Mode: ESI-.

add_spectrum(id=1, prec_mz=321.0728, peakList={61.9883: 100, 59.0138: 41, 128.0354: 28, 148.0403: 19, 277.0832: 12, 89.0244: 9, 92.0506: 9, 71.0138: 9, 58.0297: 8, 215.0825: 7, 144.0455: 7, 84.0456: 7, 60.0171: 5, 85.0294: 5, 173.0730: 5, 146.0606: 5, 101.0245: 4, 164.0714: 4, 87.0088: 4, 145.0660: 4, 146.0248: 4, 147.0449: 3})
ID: Best ion formula, uncertain: C14H13N2O7-. Estimated probability 0.67. Collision energy 27.5.
Annotated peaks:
  58.0297: C2H4NO-
  59.0138: C2H3O2-
  71.0138: C3H3O2-
  84.0456: C4H6NO-
  85.0294: C4H5O2-
  89.0244: C3H5O3-
  92.0506: C6H6N-
  101.0245: C4H5O3-
  128.0354: C5H6NO3-
  144.0455: C9H6NO-
  146.0606: C9H8NO-
  148.0403: C8H6NO2-
  164.0714: C9H10NO2-
  173.0730: C10H9N2O-
  215.0825: C12H11N2O2-
  277.0832: C13H13N2O5- (loss of CO2)

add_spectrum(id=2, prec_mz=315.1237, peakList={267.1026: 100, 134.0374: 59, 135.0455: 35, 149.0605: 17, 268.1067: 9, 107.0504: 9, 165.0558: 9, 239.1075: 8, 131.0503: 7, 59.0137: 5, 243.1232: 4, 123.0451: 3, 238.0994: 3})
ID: [M-H]- of C18H20O5, probably OCC=Cc1ccc(OC(CO)C(O)c2ccc(O)cc2)cc1. Estimated probability 0.71. Collision energy 27.5.
Annotated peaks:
  59.0137: C2H3O2-
  107.0504: C7H7O-
  131.0503: C9H7O- (*c1ccc(C=CCO)cc1)
  134.0374: C8H6O2-•
  135.0455: C8H7O2-
  149.0605: C9H9O2- (*Oc1ccc(C=CCO)cc1)
  165.0558: C9H9O3- (*C(CO)C(O)c1ccc(O)cc1)
  267.1026: C17H15O3- (loss of CH4O2)
Ranked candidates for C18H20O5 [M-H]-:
  OCC=Cc1ccc(OC(CO)C(O)c2ccc(O)cc2)cc1 (0.71)
  something else (0.29)

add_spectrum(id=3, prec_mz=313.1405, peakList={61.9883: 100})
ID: Best ion formula, uncertain: C14H21N2O6-. Estimated probability 0.89. Collision energy 27.5.

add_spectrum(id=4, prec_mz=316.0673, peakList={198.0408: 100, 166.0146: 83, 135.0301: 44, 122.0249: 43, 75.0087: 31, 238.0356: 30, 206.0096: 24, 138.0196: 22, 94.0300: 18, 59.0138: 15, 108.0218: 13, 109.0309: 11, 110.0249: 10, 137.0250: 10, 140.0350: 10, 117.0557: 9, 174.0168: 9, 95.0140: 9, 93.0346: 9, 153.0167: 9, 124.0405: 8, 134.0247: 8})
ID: Best ion formula, uncertain: C12H14NO9-. Estimated probability 0.89. Collision energy 27.5.
Annotated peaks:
  59.0138: C2H3O2-
  75.0087: C2H3O3-
  93.0346: C6H5O-
  94.0300: C5H4NO-
  95.0140: C5H3O2-
  108.0218: C6H4O2-•
  110.0249: C5H4NO2-
  117.0557: C5H9O3-
  122.0249: C6H4NO2-
  124.0405: C6H6NO2-
  134.0247: C7H4NO2-
  135.0301: C4H7O5-
  137.0250: C7H5O3-
  138.0196: C6H4NO3-
  140.0350: C6H6NO3-
  166.0146: C7H4NO4-
  198.0408: C8H8NO5-
  238.0356: C10H8NO6- (loss of C2H6O3)

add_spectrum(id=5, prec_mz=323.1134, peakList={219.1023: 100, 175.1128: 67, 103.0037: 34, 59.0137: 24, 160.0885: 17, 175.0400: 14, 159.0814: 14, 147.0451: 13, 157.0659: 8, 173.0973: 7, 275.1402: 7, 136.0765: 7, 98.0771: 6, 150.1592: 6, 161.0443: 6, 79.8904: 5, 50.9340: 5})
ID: The ion is C16H19O7-. Estimated probability 0.91. Collision energy 27.5.
Annotated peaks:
  59.0137: C2H3O2-
  103.0037: C3H3O4-
  147.0451: C9H7O2-
  157.0659: C11H9O-
  159.0814: C11H11O-
  173.0973: C12H13O-
  175.0400: C10H7O3-
  175.1128: C12H15O-

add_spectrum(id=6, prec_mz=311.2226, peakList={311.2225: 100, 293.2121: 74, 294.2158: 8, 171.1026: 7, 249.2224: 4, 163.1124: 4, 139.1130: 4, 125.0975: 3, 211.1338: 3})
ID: The ion is C18H31O4-. Collision energy 27.5.

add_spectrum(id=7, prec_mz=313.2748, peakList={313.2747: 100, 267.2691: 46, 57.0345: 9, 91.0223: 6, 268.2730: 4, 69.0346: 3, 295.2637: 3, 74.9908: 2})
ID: The ion is C19H37O3-. Collision energy 27.5.

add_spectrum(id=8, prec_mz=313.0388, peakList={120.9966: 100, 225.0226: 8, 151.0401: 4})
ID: Candidate ion formulas, none certain: C13H13O7S-, score 0.73. If right, neutral C13H14O7S, [M-H]-. Under C13H13O7S-: main product ions: 225.0226 C10H9O4S-, 151.0401 C8H7O3-, 120.9966 C3H5O3S-. Collision energy 27.5.

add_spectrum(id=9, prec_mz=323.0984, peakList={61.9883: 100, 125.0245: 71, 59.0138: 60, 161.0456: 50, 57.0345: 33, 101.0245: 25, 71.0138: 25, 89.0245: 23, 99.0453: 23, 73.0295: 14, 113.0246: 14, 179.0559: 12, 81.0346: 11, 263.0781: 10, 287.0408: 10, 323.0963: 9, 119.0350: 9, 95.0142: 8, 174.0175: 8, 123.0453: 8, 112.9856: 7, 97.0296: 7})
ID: The ion is C12H19O10-. Estimated probability 0.99. Collision energy 27.5.
Annotated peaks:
  57.0345: C3H5O-
  59.0138: C2H3O2-
  71.0138: C3H3O2-
  73.0295: C3H5O2-
  81.0346: C5H5O-
  89.0245: C3H5O3-
  95.0142: C5H3O2-
  97.0296: C5H5O2-
  99.0453: C5H7O2-
  101.0245: C4H5O3-
  113.0246: C5H5O3-
  119.0350: C4H7O4-
  123.0453: C7H7O2-
  125.0245: C6H5O3-
  161.0456: C6H9O5-
  179.0559: C6H11O6-
  263.0781: C10H15O8- (loss of C2H4O2)
  323.0963: C12H19O10- (precursor)

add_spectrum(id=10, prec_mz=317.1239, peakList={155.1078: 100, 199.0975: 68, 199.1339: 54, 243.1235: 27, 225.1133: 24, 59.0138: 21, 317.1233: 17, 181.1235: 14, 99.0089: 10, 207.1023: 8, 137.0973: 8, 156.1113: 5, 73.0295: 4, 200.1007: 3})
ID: Ion C14H21O8-, likely [M-H]- of C14H22O8; structure open. Estimated probability 0.84. Collision energy 27.5.
Annotated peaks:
  59.0138: C2H3O2-
  73.0295: C3H5O2-
  99.0089: C4H3O3-
  137.0973: C9H13O-
  155.1078: C9H15O2-
  181.1235: C11H17O2-
  199.0975: C10H15O4-
  199.1339: C11H19O3-
  225.1133: C12H17O4- (loss of C2H4O4)
  317.1233: C14H21O8- (precursor)

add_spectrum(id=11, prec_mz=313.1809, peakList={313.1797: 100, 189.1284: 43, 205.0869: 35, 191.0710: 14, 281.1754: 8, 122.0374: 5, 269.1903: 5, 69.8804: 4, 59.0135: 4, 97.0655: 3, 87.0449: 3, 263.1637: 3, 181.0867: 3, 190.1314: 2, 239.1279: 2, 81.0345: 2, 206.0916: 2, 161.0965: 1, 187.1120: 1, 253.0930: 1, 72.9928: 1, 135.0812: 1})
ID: Fragments with one fitting formula: 87.0449 C4H7O2-, 59.0135 C2H3O2-. Collision energy 27.5.

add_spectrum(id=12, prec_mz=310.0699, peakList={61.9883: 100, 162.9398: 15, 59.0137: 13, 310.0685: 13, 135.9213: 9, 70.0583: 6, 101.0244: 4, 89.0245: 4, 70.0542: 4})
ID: Candidate ion formulas, none certain: C10H17NO8P-, score 0.73. Under C10H17NO8P-: fragments: 101.0244 C4H5O3-, 59.0137 C2H3O2-. Collision energy 27.5.

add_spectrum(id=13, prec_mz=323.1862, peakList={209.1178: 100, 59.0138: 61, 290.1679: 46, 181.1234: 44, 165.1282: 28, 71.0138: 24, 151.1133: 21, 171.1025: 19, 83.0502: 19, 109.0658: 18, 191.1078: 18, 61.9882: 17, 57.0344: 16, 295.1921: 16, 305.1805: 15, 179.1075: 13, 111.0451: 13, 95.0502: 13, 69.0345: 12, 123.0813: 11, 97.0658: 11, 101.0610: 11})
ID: Best ion formula, uncertain: C18H27O5-. Estimated probability 0.87. Collision energy 27.5.
Annotated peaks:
  57.0344: C3H5O-
  59.0138: C2H3O2-
  69.0345: C4H5O-
  71.0138: C3H3O2-
  83.0502: C5H7O-
  95.0502: C6H7O-
  97.0658: C6H9O-
  101.0610: C5H9O2-
  109.0658: C7H9O-
  111.0451: C6H7O2-
  123.0813: C8H11O-
  151.1133: C10H15O-
  165.1282: C11H17O-
  171.1025: C9H15O3-
  179.1075: C11H15O2-
  181.1234: C11H17O2-
  191.1078: C12H15O2-
  295.1921: C17H27O4- (loss of CO)

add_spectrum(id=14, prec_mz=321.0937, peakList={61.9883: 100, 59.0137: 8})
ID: Fragments with one fitting formula: 59.0137 C2H3O2-. Candidate ion formulas, none certain: C11H17N2O9-, score 0.89. Collision energy 27.5.

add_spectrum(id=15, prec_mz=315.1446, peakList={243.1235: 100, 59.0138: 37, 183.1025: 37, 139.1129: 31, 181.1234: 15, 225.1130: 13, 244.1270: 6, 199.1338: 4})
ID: Best ion formula, uncertain: C15H23O7-. Estimated probability 0.75. Collision energy 27.5.
Annotated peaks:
  59.0138: C2H3O2-
  139.1129: C9H15O-
  181.1234: C11H17O2-
  183.1025: C10H15O3-
  199.1338: C11H19O3-
  225.1130: C12H17O4- (loss of C3H6O3)

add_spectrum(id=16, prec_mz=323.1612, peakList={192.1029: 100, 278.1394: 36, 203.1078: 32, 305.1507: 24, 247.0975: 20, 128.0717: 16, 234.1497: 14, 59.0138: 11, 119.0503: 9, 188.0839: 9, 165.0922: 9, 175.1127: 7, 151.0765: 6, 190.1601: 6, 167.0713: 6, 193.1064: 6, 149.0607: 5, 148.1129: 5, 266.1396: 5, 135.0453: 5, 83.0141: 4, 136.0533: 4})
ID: Best ion formula, uncertain: C16H23N2O5-. Estimated probability 0.60. Collision energy 27.5.
Annotated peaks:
  59.0138: C2H3O2-
  83.0141: C4H3O2-
  119.0503: C8H7O-
  128.0717: C6H10NO2-
  135.0453: C8H7O2-
  148.1129: C10H14N-
  149.0607: C9H9O2-
  151.0765: C9H11O2-
  165.0922: C10H13O2-
  167.0713: C9H11O3-
  175.1127: C12H15O-
  190.1601: C13H20N-
  192.1029: C11H14NO2-
  203.1078: C13H15O2-
  247.0975: C14H15O4- (loss of C2H8N2O)
  305.1507: C16H21N2O4- (loss of H2O)

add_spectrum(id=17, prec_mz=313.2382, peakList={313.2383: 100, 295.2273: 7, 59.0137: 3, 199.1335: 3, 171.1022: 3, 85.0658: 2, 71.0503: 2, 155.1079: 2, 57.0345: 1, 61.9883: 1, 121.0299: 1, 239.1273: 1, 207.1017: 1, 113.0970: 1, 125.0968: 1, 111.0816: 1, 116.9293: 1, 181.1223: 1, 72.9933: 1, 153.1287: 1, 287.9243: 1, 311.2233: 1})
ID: The ion is C18H33O4-. Estimated probability 0.97. Collision energy 27.5.
Annotated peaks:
  57.0345: C3H5O-
  59.0137: C2H3O2-
  71.0503: C4H7O-
  72.9933: C2HO3-
  85.0658: C5H9O-
  111.0816: C7H11O-
  113.0970: C7H13O-
  121.0299: C7H5O2-
  125.0968: C8H13O-
  153.1287: C10H17O-
  155.1079: C9H15O2-
  171.1022: C9H15O3-
  313.2383: C18H33O4- (precursor)

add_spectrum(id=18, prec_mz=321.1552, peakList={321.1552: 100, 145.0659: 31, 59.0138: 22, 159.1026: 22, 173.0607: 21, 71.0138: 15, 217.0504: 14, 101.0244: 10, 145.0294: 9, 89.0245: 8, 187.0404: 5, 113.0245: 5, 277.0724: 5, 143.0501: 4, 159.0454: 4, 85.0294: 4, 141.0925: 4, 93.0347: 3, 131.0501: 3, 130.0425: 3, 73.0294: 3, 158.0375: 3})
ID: Ion C14H25O8-, likely [M-H]- of C14H26O8; structure open. Estimated probability 0.84. Collision energy 27.5.
Annotated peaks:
  59.0138: C2H3O2-
  71.0138: C3H3O2-
  73.0294: C3H5O2-
  85.0294: C4H5O2-
  89.0245: C3H5O3-
  93.0347: C6H5O-
  101.0244: C4H5O3-
  113.0245: C5H5O3-
  130.0425: C9H6O-•
  131.0501: C9H7O-
  141.0925: C8H13O2-
  143.0501: C10H7O-
  145.0294: C9H5O2-
  145.0659: C10H9O-
  159.0454: C10H7O2-
  159.1026: C8H15O3-
  173.0607: C11H9O2-
  321.1552: C14H25O8- (precursor)

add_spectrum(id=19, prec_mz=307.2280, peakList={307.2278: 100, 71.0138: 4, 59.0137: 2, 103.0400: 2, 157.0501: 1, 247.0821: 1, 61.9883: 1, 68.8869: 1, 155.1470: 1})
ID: Best ion formula, uncertain: C19H31O3-. Estimated probability 0.78. Collision energy 27.5.
Annotated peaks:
  59.0137: C2H3O2-
  71.0138: C3H3O2-
  103.0400: C4H7O3-
  307.2278: C19H31O3- (precursor)

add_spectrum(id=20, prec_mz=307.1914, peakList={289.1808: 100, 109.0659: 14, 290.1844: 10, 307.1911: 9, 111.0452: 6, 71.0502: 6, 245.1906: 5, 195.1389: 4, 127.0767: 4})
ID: Ion C18H27O4-, likely [M-H]- of C18H28O4; structure open. Collision energy 27.5.

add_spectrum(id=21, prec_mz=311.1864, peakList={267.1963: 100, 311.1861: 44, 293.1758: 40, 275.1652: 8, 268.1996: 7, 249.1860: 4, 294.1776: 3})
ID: Ion C17H27O5-, likely [M-H]- of C17H28O5; structure open. Collision energy 27.5.

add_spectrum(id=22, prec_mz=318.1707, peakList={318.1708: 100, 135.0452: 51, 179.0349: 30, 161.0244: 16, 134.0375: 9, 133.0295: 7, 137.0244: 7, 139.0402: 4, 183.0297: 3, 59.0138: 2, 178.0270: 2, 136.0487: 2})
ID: Best ion formula, uncertain: C18H24NO4-. Estimated probability 0.76. Collision energy 27.5.
Annotated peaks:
  59.0138: C2H3O2-
  133.0295: C8H5O2-
  134.0375: C8H6O2-•
  135.0452: C8H7O2-
  137.0244: C7H5O3-
  139.0402: C7H7O3-
  161.0244: C9H5O3-
  179.0349: C9H7O4-
  318.1708: C18H24NO4- (precursor)

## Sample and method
Study organism: Sedum alfredii
Acquired on: Q Exactive
Data set: Reference metabolome of Sedum alfredii, several tissues, redundant spectra removed
